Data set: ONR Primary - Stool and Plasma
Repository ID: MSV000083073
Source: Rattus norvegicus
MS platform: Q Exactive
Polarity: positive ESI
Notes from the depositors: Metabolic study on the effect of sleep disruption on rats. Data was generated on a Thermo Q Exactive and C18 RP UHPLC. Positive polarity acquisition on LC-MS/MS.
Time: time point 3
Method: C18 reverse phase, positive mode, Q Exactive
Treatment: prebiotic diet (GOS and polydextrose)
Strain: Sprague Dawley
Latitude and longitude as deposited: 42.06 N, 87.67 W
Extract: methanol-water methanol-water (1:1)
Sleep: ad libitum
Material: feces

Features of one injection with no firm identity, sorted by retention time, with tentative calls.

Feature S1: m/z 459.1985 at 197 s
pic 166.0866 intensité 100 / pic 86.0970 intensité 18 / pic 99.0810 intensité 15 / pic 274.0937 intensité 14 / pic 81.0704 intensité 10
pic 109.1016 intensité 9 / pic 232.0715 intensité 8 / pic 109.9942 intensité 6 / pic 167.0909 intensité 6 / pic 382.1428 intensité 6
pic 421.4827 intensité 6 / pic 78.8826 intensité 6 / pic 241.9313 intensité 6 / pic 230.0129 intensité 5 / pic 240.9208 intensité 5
By mass alone: 109.1016 C8H13+, 99.0810 C6H11O+, 86.0970 C5H12N+, 81.0704 C6H9+. No formula scored well. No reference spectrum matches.

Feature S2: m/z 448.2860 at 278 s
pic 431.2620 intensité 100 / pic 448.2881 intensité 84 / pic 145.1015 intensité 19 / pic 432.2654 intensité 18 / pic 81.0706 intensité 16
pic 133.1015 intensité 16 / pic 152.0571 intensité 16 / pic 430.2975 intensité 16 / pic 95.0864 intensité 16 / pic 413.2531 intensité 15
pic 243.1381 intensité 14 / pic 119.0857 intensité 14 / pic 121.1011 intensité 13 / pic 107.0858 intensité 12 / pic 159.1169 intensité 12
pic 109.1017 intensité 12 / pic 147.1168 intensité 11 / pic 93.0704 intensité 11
Precursor loses NH3 to 431.2620. By mass alone: 159.1169 C12H15+, 147.1168 C11H15+, 145.1015 C11H13+, 133.1015 C10H13+, 121.1011 C9H13+, 119.0857 C9H11+, 109.1017 C8H13+, 107.0858 C8H11+, 93.0704 C7H9+, 81.0706 C6H9+. No formula scored well. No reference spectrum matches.

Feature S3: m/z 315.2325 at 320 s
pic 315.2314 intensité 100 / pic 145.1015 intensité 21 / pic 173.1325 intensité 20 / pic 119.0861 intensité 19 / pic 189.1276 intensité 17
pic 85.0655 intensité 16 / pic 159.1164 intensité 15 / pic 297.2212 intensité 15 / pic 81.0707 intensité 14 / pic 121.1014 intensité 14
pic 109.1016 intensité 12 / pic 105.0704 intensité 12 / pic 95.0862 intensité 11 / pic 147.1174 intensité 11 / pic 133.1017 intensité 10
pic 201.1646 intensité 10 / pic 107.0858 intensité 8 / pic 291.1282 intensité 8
Tentative composition C21H31O2+. Estimated probability 0.84.
Assigned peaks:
315.2314 precursor
297.2212 C21H29O+ loss of H2O
201.1646 C15H21+
189.1276 C13H17O+
173.1325 C13H17+
159.1164 C12H15+
147.1174 C11H15+
145.1015 C11H13+
133.1017 C10H13+
121.1014 C9H13+
119.0861 C9H11+
109.1016 C8H13+
107.0858 C8H11+
105.0704 C8H9+
95.0862 C7H11+
85.0655 C5H9O+
81.0707 C6H9+
Candidates, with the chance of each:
Alfaxalone, CC(=O)C1CCC2C3CCC4CC(O)CCC4(C)C3C(=O)CC12C as [M+H-H2O]+ 22%
16-Dehydropregnenolone, CC(=O)C1=CCC2C3CC=C4CC(O)CCC4(C)C3CCC12C as [M+H]+ 8%
5beta-pregn-11-ene-3,20-dione, CC(=O)C1CCC2C3CCC4CC(=O)CCC4(C)C3C=CC12C as [M+H]+ 7%
Progesterone, CC(=O)C1CCC2C3CC=C4CC(=O)CCC4(C)C3CCC12C as [M+H]+ 4%
other 59%

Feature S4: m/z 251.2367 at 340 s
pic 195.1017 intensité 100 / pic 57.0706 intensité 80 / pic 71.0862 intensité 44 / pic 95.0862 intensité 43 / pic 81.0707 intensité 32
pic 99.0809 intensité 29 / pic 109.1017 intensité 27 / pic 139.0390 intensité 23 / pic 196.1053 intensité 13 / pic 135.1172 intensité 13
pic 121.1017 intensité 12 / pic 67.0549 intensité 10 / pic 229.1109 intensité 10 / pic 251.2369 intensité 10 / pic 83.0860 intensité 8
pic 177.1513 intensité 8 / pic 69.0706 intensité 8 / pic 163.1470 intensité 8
Composition C17H31O+; not identified further. Estimated probability 0.96.
Assigned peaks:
251.2369 precursor
135.1172 C10H15+
121.1017 C9H13+
109.1017 C8H13+
99.0809 C6H11O+
95.0862 C7H11+
83.0860 C6H11+
81.0707 C6H9+
71.0862 C5H11+
69.0706 C5H9+
67.0549 C5H7+
57.0706 C4H9+

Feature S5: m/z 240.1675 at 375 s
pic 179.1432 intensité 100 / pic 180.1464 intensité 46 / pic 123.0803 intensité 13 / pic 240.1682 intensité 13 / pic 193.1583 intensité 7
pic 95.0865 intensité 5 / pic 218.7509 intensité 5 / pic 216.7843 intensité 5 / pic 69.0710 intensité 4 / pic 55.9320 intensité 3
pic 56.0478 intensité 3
[M+H]+ of C14H22O3; a weak lead is 3,4-Dimethyl-5-pentyl-2-furanpropanoic acid, CCCCCc1oc(CCC(=O)O)c(C)c1C or something close to it. The selected precursor is its M+1 isotope peak. Estimated probability 0.53.
